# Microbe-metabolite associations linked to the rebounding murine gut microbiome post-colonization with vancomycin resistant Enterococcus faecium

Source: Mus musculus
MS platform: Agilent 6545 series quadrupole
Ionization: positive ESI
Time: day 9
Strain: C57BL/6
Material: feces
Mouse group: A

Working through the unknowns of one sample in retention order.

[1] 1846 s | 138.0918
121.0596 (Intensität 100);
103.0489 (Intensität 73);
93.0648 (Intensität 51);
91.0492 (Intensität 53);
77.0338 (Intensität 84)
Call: Composition C8H12NO+; not identified further. This scan alone may not settle the call. Some main peaks are unassigned, so the spectrum may be mixed.

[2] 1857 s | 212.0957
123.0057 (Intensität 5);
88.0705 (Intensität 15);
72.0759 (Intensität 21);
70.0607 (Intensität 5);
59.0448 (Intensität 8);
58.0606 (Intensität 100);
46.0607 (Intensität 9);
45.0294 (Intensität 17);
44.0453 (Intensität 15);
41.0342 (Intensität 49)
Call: Composition C7H18NO4S+; not identified further. This scan alone may not settle the call. Some main peaks are unassigned, so the spectrum may be mixed.

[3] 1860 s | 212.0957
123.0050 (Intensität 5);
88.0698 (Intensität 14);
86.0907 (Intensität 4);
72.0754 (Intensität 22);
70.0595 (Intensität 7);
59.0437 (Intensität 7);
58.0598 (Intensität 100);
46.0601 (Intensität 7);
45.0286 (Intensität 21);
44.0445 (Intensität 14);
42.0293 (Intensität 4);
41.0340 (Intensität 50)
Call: Composition C7H18NO4S+; not identified further. This scan alone may not settle the call. Some main peaks are unassigned, so the spectrum may be mixed.
